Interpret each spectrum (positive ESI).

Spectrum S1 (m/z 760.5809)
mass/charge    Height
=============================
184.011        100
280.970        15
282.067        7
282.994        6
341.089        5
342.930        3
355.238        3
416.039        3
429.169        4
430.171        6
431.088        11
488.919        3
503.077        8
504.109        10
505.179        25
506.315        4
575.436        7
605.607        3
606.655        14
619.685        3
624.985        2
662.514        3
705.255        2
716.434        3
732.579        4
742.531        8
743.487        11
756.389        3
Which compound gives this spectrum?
Tentative composition C42H83NO8P+. Retention time: 209 s.

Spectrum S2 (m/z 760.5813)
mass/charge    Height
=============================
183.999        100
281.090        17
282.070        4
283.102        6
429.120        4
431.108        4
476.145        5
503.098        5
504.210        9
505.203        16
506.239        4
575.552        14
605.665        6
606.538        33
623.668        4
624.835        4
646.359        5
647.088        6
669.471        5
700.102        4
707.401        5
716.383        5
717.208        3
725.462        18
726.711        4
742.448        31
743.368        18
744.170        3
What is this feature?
The ion is C42H83NO8P+. Retention time: 446 s.

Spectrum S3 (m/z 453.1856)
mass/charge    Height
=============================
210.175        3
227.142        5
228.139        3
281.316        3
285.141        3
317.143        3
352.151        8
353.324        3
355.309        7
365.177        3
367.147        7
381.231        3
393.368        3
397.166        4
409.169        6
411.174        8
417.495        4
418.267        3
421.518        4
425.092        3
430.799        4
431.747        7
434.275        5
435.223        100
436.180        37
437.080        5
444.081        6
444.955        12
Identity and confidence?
Tentative composition C24H30NaO7+. Much of the strong signal is not assigned to this ion. Retention time: 157 s.

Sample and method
Species: Homo sapiens
Mass spectrometer: LTQ Orbitrap Velos
Preparation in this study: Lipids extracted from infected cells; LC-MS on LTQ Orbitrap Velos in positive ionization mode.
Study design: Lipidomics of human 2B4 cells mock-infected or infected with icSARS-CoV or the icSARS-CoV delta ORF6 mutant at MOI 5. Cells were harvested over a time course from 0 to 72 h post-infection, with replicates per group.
Treatment: icSARS-CoV delta ORF6 mutant infection
Time: 0 h post-infection
Method: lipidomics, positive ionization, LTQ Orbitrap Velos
Strain: 2B4
Material: cells
Dose: MOI 5
Project: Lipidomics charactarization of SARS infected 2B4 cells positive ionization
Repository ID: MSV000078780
